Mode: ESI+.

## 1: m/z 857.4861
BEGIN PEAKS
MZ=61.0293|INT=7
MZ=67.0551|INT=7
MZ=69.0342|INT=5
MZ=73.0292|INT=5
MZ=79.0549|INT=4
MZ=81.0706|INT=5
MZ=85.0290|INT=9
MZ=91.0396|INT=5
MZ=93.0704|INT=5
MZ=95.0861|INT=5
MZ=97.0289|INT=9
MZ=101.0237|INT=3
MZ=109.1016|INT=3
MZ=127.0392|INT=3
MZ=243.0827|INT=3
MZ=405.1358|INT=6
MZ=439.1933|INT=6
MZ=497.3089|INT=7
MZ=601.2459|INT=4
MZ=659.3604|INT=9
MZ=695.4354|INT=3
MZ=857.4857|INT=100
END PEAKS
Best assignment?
Losses from the precursor: C6H10O5 to 695.4354. Fragments with one fitting formula: 127.0392 C6H7O3+, 109.1016 C8H13+, 101.0237 C4H5O3+, 97.0289 C5H5O2+, 95.0861 C7H11+, 93.0704 C7H9+, 91.0396 C3H7O3+, 85.0290 C4H5O2+, 81.0706 C6H9+, 79.0549 C6H7+, 69.0342 C4H5O+. CE 27.5.

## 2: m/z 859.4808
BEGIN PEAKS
MZ=61.0293|INT=4 "C2H5O2+"
MZ=67.0550|INT=5 "C5H7+"
MZ=69.0343|INT=3 "C4H5O+"
MZ=69.0707|INT=4 "C5H9+"
MZ=73.0292|INT=3 "C3H5O2+"
MZ=79.0549|INT=5 "C6H7+"
MZ=81.0342|INT=2 "C5H5O+"
MZ=81.0705|INT=5 "C6H9+"
MZ=85.0291|INT=4 "C4H5O2+"
MZ=91.0395|INT=2 "C3H7O3+"
MZ=91.0549|INT=4 "C7H7+"
MZ=93.0705|INT=4 "C7H9+"
MZ=95.0495|INT=2 "C6H7O+"
MZ=95.0861|INT=2 "C7H11+"
MZ=97.0289|INT=4 "C5H5O2+"
MZ=105.0701|INT=3 "C8H9+"
MZ=107.0859|INT=2 "C8H11+"
MZ=119.0859|INT=2 "C9H11+"
MZ=243.0836|INT=3 "C9H16NaO6+"
MZ=549.2662|INT=6
MZ=551.2812|INT=7
MZ=859.4805|INT=100 "C45H72NaO14+ precursor"
END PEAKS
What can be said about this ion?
Ion formula probably C45H72NaO14+. CE 27.5.

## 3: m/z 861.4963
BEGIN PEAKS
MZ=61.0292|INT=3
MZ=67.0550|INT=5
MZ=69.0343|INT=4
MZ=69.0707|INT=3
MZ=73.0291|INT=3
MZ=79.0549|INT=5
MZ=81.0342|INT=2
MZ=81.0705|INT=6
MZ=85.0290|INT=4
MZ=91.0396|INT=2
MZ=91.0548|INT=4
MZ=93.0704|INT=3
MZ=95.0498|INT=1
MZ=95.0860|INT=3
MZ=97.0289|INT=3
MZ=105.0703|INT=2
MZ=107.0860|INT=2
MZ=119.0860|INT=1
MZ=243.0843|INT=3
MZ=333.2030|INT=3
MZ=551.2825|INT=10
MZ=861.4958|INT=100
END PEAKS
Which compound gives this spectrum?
Fragments with one fitting formula: 119.0860 C9H11+, 107.0860 C8H11+, 105.0703 C8H9+, 97.0289 C5H5O2+, 95.0860 C7H11+, 95.0498 C6H7O+, 93.0704 C7H9+, 91.0548 C7H7+, 91.0396 C3H7O3+, 85.0290 C4H5O2+, 81.0705 C6H9+, 81.0342 C5H5O+, 79.0549 C6H7+, 73.0291 C3H5O2+. Often a marker: 91.0548 (benzyl or tropylium); isomers are possible. CE 27.5.

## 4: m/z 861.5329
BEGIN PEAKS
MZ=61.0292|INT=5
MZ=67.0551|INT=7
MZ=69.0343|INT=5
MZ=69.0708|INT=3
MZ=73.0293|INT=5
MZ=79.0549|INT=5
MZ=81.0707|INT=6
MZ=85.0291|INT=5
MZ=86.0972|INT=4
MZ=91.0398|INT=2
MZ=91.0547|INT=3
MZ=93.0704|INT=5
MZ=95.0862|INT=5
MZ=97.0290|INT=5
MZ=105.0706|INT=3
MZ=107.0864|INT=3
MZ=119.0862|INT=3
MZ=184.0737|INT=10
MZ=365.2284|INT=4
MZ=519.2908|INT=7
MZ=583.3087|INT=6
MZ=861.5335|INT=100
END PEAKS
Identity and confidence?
Fragments with one fitting formula: 119.0862 C9H11+, 107.0864 C8H11+, 105.0706 C8H9+, 97.0290 C5H5O2+, 95.0862 C7H11+, 93.0704 C7H9+, 91.0547 C7H7+, 91.0398 C3H7O3+, 85.0291 C4H5O2+, 81.0707 C6H9+, 79.0549 C6H7+. Often a marker: 91.0547 (benzyl or tropylium); isomers are possible. CE 27.5.

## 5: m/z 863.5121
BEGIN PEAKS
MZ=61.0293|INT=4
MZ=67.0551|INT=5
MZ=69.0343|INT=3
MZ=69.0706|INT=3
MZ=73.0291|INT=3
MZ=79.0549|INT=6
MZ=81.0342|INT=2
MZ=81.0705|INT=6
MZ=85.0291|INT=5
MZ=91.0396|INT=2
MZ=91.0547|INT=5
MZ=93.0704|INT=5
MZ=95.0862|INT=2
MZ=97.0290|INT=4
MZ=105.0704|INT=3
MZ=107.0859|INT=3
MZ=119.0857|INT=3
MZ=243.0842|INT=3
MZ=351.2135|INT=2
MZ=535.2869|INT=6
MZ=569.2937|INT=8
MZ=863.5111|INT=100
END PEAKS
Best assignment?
Fragments with one fitting formula: 119.0857 C9H11+, 107.0859 C8H11+, 105.0704 C8H9+, 97.0290 C5H5O2+, 95.0862 C7H11+, 93.0704 C7H9+, 91.0547 C7H7+, 91.0396 C3H7O3+, 85.0291 C4H5O2+, 81.0705 C6H9+, 81.0342 C5H5O+, 79.0549 C6H7+, 73.0291 C3H5O2+, 69.0706 C5H9+. Often a marker: 91.0547 (benzyl or tropylium); isomers are possible. CE 27.5.

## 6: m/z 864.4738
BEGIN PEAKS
MZ=67.0551|INT=43 "C5H7+"
MZ=79.0550|INT=45 "C6H7+"
MZ=81.0342|INT=16 "C5H5O+"
MZ=81.0706|INT=32 "C6H9+"
MZ=83.0863|INT=26 "C6H11+"
MZ=91.0548|INT=44 "C7H7+"
MZ=93.0705|INT=30 "C7H9+"
MZ=97.1017|INT=36 "C7H13+"
MZ=105.0703|INT=28 "C8H9+"
MZ=107.0860|INT=23 "C8H11+"
MZ=117.0702|INT=54 "C9H9+"
MZ=125.0964|INT=40 "C8H13O+"
MZ=129.0700|INT=23 "C10H9+"
MZ=131.0857|INT=32 "C10H11+"
MZ=145.1012|INT=18 "C11H13+"
MZ=155.0854|INT=20 "C12H11+"
MZ=189.1123|INT=19 "C9H17O4+"
MZ=215.1433|INT=56 "C15H19O+"
MZ=227.1273|INT=32
MZ=367.2277|INT=19 "C24H31O3+"
MZ=441.2641|INT=63 "C27H37O5+"
MZ=459.2743|INT=100 "C27H39O6+"
END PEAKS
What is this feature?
Ion formula probably C45H70NO15+. CE 27.5.
Possible structures for C45H66O15 [M+NH4]+ (probability): C=C1CC2C=CC(C)(C)C3(O)OC(CC(=CC(=O)OC)C3OC(=O)C=CC=CCCC)CC(C(C)O)OC(=O)CC(O)CC3CC(OC(C)=O)C(C)(C)C(O)(CC(C1)O2)O3 0.11; C=C1CC2C=CC(C)(C)C3(O)OC(CC(=CC(=O)OC)C3OC(=O)C#CCCCCC)CC(C(C)O)OC(=O)CC(O)CC3CC(OC(C)=O)C(C)(C)C(O)(CC(C1)O2)O3 0.06; something else 0.83

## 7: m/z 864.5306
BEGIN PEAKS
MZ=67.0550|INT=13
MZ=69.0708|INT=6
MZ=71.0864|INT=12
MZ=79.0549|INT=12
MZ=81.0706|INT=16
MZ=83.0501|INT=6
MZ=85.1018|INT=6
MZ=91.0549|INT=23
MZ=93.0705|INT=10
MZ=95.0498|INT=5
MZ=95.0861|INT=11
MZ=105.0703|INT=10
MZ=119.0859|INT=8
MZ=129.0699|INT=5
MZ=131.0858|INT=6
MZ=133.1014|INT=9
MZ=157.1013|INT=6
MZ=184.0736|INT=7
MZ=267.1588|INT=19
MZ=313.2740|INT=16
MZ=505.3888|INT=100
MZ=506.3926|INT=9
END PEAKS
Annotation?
Fragments with one fitting formula: 157.1013 C12H13+, 133.1014 C10H13+, 131.0858 C10H11+, 129.0699 C10H9+, 119.0859 C9H11+, 105.0703 C8H9+, 95.0861 C7H11+, 95.0498 C6H7O+, 93.0705 C7H9+, 91.0549 C7H7+, 85.1018 C6H13+, 81.0706 C6H9+, 79.0549 C6H7+. Often a marker: 91.0549 (benzyl or tropylium); isomers are possible. CE 27.5.

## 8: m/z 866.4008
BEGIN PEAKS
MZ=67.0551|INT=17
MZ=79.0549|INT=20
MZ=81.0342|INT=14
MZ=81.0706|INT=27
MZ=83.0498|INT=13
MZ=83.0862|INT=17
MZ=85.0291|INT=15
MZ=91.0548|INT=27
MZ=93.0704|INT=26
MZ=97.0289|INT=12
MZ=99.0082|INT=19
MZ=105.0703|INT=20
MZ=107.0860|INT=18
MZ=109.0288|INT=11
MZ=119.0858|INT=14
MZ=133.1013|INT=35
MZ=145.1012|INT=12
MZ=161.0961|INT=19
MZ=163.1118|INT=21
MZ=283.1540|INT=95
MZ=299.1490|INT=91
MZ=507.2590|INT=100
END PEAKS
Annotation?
Fragments with one fitting formula: 163.1118 C11H15O+, 145.1012 C11H13+, 133.1013 C10H13+, 119.0858 C9H11+, 109.0288 C6H5O2+, 107.0860 C8H11+, 105.0703 C8H9+, 99.0082 C4H3O3+, 97.0289 C5H5O2+, 93.0704 C7H9+, 91.0548 C7H7+, 85.0291 C4H5O2+, 83.0862 C6H11+, 83.0498 C5H7O+, 81.0706 C6H9+, 81.0342 C5H5O+, 79.0549 C6H7+. Often a marker: 91.0548 (benzyl or tropylium); isomers are possible. CE 27.5.

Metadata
Source given for the study: Lygodium japonicum
Instrument: Q Exactive
Dataset: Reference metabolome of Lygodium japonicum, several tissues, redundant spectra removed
